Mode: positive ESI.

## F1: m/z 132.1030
86.0961 [1000][C5H12N+ (CH2O2 lost)]  132.1021 [277][C6H14NO2+ precursor]  97.0095 [156]  87.0995 [137]
88.0043 [100]  115.9639 [86]  117.9619 [73]  92.9032 [71]
116.9726 [66]  109.0189 [51]  89.0044 [45]  111.0213 [44]
121.9665 [43]  90.9049 [41]  98.0074 [40]  106.0153 [40]
126.9660 [37]  91.9017 [34]  78.9978 [32]  96.0102 [32]
117.9818 [32]  101.9323 [24]  79.9975 [23]  114.9557 [23]
103.9574 [20]
Interpretation: Tentatively Leucine, CC(C)CC(N)C(=O)O or a related isomer (C6H13NO2, [M+H]+). Likely class: Carboxylic acids and derivatives. A better scan would help confirm this. Confidence 0.64. Elutes at 9.8 min.
Possible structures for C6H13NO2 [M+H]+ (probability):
  Leucine, CC(C)CC(N)C(=O)O (0.64)
  Isoleucine, CCC(C)C(N)C(=O)O (0.05)
  not listed (0.31)

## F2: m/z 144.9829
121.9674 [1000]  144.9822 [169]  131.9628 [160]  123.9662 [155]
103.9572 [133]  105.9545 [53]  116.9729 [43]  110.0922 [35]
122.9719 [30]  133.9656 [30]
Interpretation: Likely inorganic or metal-containing ion. Confidence 0.80. Elutes at 9.8 min.

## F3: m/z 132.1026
86.0962 [1000][C5H12N+ (CH2O2 lost)]  132.1019 [208][C6H14NO2+ precursor]  115.9655 [177]  121.9675 [92]
88.0066 [67]  98.0114 [65]  105.9977 [60]  114.9027 [56]
89.0033 [53]  92.9015 [53]  109.0114 [53]  84.9959 [51]
91.9669 [51]  107.0118 [44]  97.0110 [39]  98.9974 [39]
123.9640 [39]  97.9828 [38]  106.0151 [38]  106.0629 [33]
Interpretation: Tentatively Leucine, CC(C)CC(N)C(=O)O or a related isomer (C6H13NO2, [M+H]+). Likely class: Carboxylic acids and derivatives. Confidence 0.65. Elutes at 9.8 min.
Possible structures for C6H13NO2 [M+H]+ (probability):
  Leucine, CC(C)CC(N)C(=O)O (0.65)
  Isoleucine, CCC(C)C(N)C(=O)O (0.06)
  not listed (0.29)

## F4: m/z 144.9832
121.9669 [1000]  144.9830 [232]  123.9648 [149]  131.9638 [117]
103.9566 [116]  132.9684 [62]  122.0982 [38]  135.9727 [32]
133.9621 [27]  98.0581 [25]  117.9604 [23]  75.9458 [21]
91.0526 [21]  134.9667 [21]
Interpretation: Likely inorganic or metal-containing ion. Confidence 0.80. Elutes at 9.8 min.

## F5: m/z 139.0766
139.0760 [1000][C8H11O2+ precursor]  97.0645 [175][C6H9O+ (C2H2O lost)]  126.9667 [143]  115.9645 [135]
79.0180 [130][C5H3O+ (C3H8O lost)]  98.8935 [61]  85.0282 [60][C4H5O2+ (C4H6 lost)]
Interpretation: Ion formula probably C8H11O2+. A better scan would help confirm this. Confidence 0.70. Elutes at 9.8 min.
Possible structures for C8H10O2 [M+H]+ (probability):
  Anisyl alcohol, COc1ccc(CO)cc1 (0.22)
  2,6-dioxatricyclo[3.3.2.03,7]dec-9-ene, C1=CC2CC3OC1CC3O2 (0.03)
  not listed (0.75)

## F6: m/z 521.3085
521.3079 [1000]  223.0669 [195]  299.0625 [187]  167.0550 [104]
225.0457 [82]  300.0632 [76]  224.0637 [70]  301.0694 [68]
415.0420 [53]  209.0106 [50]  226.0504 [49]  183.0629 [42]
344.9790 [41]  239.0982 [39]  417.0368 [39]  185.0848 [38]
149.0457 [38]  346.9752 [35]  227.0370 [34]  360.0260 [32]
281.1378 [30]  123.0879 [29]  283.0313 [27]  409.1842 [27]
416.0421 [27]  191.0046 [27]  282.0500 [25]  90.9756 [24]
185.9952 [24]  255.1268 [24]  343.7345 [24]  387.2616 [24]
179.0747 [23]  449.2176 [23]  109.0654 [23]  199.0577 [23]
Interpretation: Likely siloxane background ion. A better scan would help confirm this. Confidence 0.93. Elutes at 9.9 min.

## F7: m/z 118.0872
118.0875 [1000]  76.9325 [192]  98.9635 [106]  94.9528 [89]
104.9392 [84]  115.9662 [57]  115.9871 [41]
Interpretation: Ion formula probably C5H12NO2+. A better scan would help confirm this. Elutes at 9.9 min.

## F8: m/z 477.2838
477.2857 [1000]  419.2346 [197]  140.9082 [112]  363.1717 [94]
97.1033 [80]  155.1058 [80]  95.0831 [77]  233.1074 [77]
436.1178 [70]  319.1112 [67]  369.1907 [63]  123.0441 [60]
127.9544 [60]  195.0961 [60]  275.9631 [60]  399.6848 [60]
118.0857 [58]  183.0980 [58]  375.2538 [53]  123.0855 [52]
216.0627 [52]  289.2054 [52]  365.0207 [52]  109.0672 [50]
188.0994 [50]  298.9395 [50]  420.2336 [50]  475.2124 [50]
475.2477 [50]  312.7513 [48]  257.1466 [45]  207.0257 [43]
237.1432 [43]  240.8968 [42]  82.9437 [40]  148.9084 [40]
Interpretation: Ion formula probably C25H42NaO7+. Elutes at 9.9 min.

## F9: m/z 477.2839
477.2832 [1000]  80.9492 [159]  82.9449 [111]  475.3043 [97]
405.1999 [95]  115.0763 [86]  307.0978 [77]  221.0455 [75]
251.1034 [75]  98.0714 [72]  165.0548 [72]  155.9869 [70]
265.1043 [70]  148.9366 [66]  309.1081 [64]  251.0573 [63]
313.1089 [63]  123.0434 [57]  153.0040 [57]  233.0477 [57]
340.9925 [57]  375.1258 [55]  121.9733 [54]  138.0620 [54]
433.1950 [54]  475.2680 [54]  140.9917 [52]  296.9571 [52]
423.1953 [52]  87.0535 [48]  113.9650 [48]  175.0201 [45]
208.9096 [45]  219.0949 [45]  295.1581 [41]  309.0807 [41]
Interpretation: No annotation. Elutes at 10.0 min.

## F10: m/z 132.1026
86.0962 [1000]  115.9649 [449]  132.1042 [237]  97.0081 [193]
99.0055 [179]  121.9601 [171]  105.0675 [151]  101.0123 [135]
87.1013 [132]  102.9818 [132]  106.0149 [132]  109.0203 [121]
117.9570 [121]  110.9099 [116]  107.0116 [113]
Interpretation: Ion formula C6H14NO2+; adduct and structure open. A better scan would help confirm this. Some main peaks are unassigned, so the spectrum may be mixed. Elutes at 10.0 min.

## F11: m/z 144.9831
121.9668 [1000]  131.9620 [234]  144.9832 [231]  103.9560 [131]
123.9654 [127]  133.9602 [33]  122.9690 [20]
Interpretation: Ion formula probably C5H2N2NaS+. This spectrum alone may not be enough to confirm it. Some main peaks are unassigned, so the spectrum may be mixed. Elutes at 10.0 min.

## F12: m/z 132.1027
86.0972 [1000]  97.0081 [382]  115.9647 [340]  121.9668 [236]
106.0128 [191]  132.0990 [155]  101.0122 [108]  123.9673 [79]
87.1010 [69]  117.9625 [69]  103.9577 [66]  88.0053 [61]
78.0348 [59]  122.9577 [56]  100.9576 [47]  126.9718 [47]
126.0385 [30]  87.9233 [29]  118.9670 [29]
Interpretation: Tentatively Leucine, CC(C)CC(N)C(=O)O or a related isomer (C6H13NO2, [M+H]+). Elutes at 10.0 min.

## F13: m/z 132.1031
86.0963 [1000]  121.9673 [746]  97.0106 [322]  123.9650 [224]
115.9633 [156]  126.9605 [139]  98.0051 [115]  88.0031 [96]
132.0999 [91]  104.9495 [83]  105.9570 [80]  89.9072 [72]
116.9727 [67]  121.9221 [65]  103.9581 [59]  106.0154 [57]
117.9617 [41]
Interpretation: Ion formula C6H14NO2+; adduct and structure open. A better scan would help confirm this. Some main peaks are unassigned, so the spectrum may be mixed. Elutes at 10.0 min.

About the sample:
Acquired on: maXis
Sample: run type: pooled QC
Study: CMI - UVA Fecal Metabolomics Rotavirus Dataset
Tags: CMI, GNPS, Fecal, Metabolomics
Repository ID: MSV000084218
